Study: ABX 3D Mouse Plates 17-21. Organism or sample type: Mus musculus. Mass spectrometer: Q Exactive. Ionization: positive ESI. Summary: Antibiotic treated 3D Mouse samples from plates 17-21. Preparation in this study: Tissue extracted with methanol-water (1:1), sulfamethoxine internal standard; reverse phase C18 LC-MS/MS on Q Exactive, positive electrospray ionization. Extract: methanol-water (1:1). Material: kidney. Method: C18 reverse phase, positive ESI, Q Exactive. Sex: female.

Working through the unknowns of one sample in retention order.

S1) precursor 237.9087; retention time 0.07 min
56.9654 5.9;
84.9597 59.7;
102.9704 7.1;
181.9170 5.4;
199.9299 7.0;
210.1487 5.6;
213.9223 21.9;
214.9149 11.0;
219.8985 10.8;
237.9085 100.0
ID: Likely inorganic or metal-containing ion. Estimated probability 0.80.

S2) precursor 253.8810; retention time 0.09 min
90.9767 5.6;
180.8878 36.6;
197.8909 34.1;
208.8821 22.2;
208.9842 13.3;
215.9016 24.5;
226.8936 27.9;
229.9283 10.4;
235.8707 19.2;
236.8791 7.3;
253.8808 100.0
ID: Likely inorganic or metal-containing ion. Estimated probability 0.80.

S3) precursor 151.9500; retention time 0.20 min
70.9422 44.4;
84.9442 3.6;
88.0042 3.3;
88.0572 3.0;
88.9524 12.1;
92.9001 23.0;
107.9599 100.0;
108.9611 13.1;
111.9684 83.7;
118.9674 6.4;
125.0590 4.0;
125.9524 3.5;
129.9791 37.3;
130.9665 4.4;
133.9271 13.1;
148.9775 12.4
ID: Likely inorganic or metal-containing ion. Estimated probability 0.80.

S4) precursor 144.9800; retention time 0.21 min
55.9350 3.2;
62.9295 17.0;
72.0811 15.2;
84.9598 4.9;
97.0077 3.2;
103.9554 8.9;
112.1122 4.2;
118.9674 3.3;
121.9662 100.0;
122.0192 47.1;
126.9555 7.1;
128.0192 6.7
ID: Likely inorganic or metal-containing ion. Estimated probability 0.80.

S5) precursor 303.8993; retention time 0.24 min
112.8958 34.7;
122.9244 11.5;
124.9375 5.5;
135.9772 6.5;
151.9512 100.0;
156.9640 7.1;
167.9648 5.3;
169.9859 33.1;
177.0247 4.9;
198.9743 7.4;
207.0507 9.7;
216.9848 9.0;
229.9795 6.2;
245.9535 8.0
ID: Likely inorganic or metal-containing ion. Estimated probability 0.80.

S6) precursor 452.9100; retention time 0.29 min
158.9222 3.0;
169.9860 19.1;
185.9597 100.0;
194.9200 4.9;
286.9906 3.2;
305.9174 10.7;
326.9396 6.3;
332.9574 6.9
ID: Likely inorganic or metal-containing ion. Estimated probability 0.65.

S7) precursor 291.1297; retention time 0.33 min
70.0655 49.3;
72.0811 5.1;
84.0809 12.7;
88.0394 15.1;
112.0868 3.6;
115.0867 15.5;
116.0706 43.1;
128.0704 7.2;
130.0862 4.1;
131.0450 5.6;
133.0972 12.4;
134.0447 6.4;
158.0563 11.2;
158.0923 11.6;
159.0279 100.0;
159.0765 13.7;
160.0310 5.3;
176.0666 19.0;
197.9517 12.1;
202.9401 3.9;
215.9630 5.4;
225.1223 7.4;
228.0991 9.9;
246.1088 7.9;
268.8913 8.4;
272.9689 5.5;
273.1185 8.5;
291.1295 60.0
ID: [M+H]+ of C10H18N4O6, probably Argininosuccinic acid, N=C(NCCCC(N)C(=O)O)NC(CC(=O)O)C(=O)O. Estimated probability 0.83.
Ranked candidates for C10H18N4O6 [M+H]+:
  Argininosuccinic acid, N=C(NCCCC(N)C(=O)O)NC(CC(=O)O)C(=O)O (0.86)
  not listed (0.14)
Fragment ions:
  m/z 70.0655 C4H8N+
  m/z 72.0811 C4H10N+
  m/z 84.0809 C5H10N+
  m/z 88.0394 C3H6NO2+
  m/z 115.0867 C5H11N2O+
  m/z 116.0706 C5H10NO2+ (piece *CCCC(N)C(=O)O)
  m/z 128.0704 C6H10NO2+
  m/z 130.0862 C6H12NO2+
  m/z 131.0450 C4H7N2O3+
  m/z 133.0972 C5H13N2O2+ (piece *NCCCC(N)C(=O)O)
  m/z 134.0447 C4H8NO4+ (piece *NC(CC(=O)O)C(=O)O)
  m/z 158.0563 C5H8N3O3+
  m/z 158.0923 C6H12N3O2+ (piece *C(=N)NCCCC(N)C(=O)O)
  m/z 159.0765 C6H11N2O3+
  m/z 176.0666 C5H10N3O4+ (piece *NC(=N)NC(CC(=O)O)C(=O)O)
  m/z 246.1088 C9H16N3O5+ (loss of CH3NO)
  m/z 273.1185 C10H17N4O5+ (loss of H2O)
  m/z 291.1295 C10H19N4O6+ precursor

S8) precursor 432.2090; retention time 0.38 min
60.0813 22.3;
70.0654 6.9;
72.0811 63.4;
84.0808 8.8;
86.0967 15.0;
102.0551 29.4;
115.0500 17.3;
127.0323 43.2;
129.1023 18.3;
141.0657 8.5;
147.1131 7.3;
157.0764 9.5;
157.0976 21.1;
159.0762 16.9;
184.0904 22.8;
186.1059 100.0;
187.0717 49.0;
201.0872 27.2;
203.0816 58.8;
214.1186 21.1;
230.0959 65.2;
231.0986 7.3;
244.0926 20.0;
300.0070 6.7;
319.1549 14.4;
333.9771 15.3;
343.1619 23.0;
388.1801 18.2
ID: Ion C17H30N5O8+, likely [M+H]+ of C17H29N5O8; structure open. A better scan would help confirm this. Estimated probability 0.91.
Ranked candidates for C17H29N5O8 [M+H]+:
  CC(NC(=O)C(CCC(=O)O)NC(=O)CNC(=O)CNC(=O)C(N)C(C)C)C(=O)O (in silico) (0.11)
  not listed (0.89)
Fragment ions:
  m/z 60.0813 C3H10N+
  m/z 70.0654 C4H8N+
  m/z 72.0811 C4H10N+
  m/z 84.0808 C5H10N+
  m/z 86.0967 C5H12N+
  m/z 102.0551 C4H8NO2+
  m/z 115.0500 C4H7N2O2+
  m/z 129.1023 C6H13N2O+
  m/z 141.0657 C6H9N2O2+
  m/z 147.1131 C6H15N2O2+
  m/z 157.0764 C10H9N2+
  m/z 157.0976 C7H13N2O2+
  m/z 159.0762 C6H11N2O3+
  m/z 187.0717 C7H11N2O4+
  m/z 201.0872 C8H13N2O4+
  m/z 203.0816 C11H11N2O2+
  m/z 214.1186 C9H16N3O3+
  m/z 244.0926 C9H14N3O5+
  m/z 343.1619 C14H23N4O6+ (loss of C3H7NO2)

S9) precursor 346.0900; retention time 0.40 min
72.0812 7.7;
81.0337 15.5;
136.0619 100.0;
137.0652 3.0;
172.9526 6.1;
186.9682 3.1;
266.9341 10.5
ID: [M+H]+ of C11H16N5O6P; a weak lead is COP(=O)(O)OCC1OC(n2cnc3c(N)ncnc32)CC1O or something close to it. Estimated probability 0.51.
Ranked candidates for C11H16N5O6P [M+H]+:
  COP(=O)(O)OCC1OC(n2cnc3c(N)ncnc32)CC1O (0.13)
  COC1CC(n2cnc3c(N)ncnc32)OC1COP(=O)(O)O (0.13)
  not listed (0.74)
Fragment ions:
  m/z 72.0812 C4H10N+
  m/z 81.0337 C5H5O+
  m/z 136.0619 C5H6N5+

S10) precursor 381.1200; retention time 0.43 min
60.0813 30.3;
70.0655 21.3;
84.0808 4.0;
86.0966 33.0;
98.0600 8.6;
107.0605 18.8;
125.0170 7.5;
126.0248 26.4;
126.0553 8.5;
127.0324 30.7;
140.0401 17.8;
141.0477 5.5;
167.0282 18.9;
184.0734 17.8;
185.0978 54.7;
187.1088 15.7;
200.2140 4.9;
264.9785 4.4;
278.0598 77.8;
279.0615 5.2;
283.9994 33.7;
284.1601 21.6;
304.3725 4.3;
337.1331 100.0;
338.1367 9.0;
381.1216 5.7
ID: Low-mass fragments fit 126.0553 C6H8NO2+, 107.0605 C6H7N2+, 98.0600 C5H8NO+, 86.0966 C5H12N+, 70.0655 C4H8N+, 60.0813 C3H10N+. No confident formula. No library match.

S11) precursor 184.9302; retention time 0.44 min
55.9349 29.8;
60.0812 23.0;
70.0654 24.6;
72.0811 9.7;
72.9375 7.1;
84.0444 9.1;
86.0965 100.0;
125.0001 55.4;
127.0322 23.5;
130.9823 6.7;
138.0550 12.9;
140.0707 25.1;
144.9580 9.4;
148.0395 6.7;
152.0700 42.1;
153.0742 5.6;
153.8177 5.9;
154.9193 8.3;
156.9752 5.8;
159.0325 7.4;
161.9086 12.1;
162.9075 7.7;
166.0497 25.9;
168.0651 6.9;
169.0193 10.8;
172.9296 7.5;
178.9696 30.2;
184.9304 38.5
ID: No confident formula. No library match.

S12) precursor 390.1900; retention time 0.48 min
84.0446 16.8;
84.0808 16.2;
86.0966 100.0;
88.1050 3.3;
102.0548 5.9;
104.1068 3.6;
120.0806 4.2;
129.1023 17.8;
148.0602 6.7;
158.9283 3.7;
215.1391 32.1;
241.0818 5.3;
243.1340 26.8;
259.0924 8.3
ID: Low-mass fragments fit 129.1023 C6H13N2O+, 102.0548 C4H8NO2+, 86.0966 C5H12N+, 84.0808 C5H10N+, 84.0446 C4H6NO+. No confident formula. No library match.

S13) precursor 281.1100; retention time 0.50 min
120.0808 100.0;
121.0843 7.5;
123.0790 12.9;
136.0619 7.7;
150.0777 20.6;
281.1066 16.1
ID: Low-mass fragments fit 136.0619 C5H6N5+, 120.0808 C8H10N+. No confident formula. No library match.

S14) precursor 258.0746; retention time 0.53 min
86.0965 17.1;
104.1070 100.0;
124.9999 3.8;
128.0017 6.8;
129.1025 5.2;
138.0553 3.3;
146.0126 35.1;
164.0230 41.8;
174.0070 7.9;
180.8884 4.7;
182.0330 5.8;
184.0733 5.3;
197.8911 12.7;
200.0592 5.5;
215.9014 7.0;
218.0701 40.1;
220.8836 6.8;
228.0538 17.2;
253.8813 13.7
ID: Low-mass fragments fit 129.1025 C6H13N2O+, 104.1070 C5H14NO+, 86.0965 C5H12N+. No confident formula. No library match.

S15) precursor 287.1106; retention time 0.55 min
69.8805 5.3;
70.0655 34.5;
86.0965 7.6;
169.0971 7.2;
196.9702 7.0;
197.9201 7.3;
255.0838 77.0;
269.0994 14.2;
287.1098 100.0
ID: Mass differences fit H2O to 269.0994, CH4O to 255.0838. Low-mass fragments fit 169.0971 C8H13N2O2+, 86.0965 C5H12N+, 70.0655 C4H8N+. Ranked ion formulas (unconfirmed): C9H15N6O5+ (76% of fragment height). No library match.

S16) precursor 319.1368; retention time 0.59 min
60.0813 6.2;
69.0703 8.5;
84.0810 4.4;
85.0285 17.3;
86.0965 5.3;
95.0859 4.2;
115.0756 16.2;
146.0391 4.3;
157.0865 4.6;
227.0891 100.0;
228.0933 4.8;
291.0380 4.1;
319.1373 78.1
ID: Ion C12H24NaO8+, likely [M+Na]+ of C12H24O8; structure open. Estimated probability 0.70.
Fragment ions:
  m/z 69.0703 C5H9+
  m/z 85.0285 C4H5O2+
  m/z 95.0859 C7H11+
  m/z 115.0756 C6H11O2+
  m/z 157.0865 C8H13O3+
  m/z 227.0891 C9H16NaO5+ (loss of C3H8O3)
  m/z 319.1373 C12H24NaO8+ precursor

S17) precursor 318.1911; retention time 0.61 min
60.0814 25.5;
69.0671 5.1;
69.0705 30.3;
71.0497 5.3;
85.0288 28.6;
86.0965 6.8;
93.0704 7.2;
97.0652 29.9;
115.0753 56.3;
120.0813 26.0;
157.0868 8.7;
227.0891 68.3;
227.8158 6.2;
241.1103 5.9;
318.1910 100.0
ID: Best ion formula, uncertain: C15H28NO6+. Estimated probability 0.54.
Fragment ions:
  m/z 60.0814 C3H10N+
  m/z 69.0705 C5H9+
  m/z 71.0497 C4H7O+
  m/z 85.0288 C4H5O2+
  m/z 86.0965 C5H12N+
  m/z 93.0704 C7H9+
  m/z 97.0652 C6H9O+
  m/z 115.0753 C6H11O2+
  m/z 120.0813 C8H10N+
  m/z 157.0868 C8H13O3+
  m/z 318.1910 C15H28NO6+ precursor

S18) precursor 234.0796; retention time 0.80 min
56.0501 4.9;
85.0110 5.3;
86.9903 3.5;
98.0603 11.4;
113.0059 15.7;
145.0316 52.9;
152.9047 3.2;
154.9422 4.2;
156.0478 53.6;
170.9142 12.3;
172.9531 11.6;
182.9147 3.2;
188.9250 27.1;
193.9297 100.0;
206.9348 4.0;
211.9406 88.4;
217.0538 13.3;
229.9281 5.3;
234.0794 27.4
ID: Best ion formula, uncertain: C9H16NO4S+. This spectrum alone may not be enough to confirm it. Much of the strong signal is not assigned to this ion.

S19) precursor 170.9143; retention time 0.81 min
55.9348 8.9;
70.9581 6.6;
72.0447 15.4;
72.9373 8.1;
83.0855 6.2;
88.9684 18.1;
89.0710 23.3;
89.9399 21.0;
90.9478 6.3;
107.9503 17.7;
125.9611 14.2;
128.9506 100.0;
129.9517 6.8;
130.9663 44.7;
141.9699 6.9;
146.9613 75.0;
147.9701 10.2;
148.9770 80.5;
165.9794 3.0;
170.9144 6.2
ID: Likely inorganic or metal-containing ion. Estimated probability 0.80.
